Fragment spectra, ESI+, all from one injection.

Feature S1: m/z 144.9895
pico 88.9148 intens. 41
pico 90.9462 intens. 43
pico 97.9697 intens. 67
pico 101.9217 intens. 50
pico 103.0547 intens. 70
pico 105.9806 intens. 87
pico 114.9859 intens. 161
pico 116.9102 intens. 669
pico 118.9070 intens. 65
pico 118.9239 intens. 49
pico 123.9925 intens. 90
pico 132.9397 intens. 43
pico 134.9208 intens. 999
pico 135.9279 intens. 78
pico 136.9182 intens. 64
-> Reads as inorganic or metal-containing ion. tR 1.8 min.

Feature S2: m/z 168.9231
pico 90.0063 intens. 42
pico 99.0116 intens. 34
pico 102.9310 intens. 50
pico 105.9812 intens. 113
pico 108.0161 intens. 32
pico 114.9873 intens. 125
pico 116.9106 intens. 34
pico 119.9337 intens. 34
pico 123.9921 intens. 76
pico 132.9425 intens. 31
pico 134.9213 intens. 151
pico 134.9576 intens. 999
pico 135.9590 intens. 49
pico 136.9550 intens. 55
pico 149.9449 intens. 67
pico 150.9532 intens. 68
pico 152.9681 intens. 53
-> Reads as inorganic or metal-containing ion. tR 4.1 min.

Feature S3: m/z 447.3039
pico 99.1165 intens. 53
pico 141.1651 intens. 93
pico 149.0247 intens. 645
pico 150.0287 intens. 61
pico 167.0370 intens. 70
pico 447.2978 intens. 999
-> Low-mass fragments fit 141.1651 C10H21+, 99.1165 C7H15+. No formula scored well. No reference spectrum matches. tR 5.3 min.

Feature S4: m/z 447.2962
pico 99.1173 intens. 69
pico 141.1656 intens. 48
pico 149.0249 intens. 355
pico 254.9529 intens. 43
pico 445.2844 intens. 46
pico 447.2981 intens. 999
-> Low-mass fragments fit 141.1656 C10H21+, 99.1173 C7H15+. No formula scored well. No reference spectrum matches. tR 12.3 min.

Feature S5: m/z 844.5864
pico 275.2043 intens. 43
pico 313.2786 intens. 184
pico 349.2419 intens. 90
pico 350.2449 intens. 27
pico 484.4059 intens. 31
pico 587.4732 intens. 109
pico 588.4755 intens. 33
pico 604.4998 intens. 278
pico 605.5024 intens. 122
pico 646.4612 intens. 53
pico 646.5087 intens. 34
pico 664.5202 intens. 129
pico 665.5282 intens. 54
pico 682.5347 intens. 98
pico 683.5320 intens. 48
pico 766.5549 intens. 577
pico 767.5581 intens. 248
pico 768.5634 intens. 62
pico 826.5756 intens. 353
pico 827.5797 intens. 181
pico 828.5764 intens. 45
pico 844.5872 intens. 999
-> Mass differences fit H2O to 826.5756, C6H10O5 to 682.5347, C6H12O6 to 664.5202. No formula scored well. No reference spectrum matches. tR 17.2 min.

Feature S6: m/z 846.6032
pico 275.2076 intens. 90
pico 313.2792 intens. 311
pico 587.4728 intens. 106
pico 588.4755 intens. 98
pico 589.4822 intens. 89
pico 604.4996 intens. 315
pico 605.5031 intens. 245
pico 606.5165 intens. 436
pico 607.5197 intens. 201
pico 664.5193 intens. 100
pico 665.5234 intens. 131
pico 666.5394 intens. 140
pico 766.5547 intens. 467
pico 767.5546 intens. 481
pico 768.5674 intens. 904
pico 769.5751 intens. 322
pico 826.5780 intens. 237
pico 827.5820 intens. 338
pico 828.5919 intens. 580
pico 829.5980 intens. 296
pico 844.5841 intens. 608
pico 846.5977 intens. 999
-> Mass differences fit H2O to 828.5919, C6H12O6 to 666.5394. No formula scored well. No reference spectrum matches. tR 17.4 min.

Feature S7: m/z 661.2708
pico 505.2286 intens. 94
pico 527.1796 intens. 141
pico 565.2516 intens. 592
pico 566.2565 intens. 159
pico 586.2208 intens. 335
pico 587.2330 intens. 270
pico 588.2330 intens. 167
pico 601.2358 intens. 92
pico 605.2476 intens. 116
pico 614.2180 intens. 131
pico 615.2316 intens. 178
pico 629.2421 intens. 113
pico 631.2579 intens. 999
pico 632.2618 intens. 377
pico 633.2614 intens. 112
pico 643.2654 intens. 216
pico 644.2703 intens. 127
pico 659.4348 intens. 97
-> Mass differences fit H2O to 643.2654, CH2O to 631.2579, CH4O to 629.2421, C2H6O to 615.2316. No formula scored well. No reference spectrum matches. tR 22.0 min.

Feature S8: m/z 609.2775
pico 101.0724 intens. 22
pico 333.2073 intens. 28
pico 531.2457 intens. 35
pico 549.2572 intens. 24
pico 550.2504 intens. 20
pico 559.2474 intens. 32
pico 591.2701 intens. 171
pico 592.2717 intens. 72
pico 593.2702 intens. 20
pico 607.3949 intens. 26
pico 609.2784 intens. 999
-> Mass differences fit H2O to 591.2701, C2H4O2 to 549.2572. Low-mass fragments fit 101.0724 C4H9N2O+. Formula candidates: C40H37N2O4+ 0.24. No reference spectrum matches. tR 23.2 min.

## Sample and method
Species: Desmonostoc sp.
Acquired on: impact
Strain: Cc2 (strain 142)
Fraction: BB5
Project: Fractionation of strain 142 and 5
Accession: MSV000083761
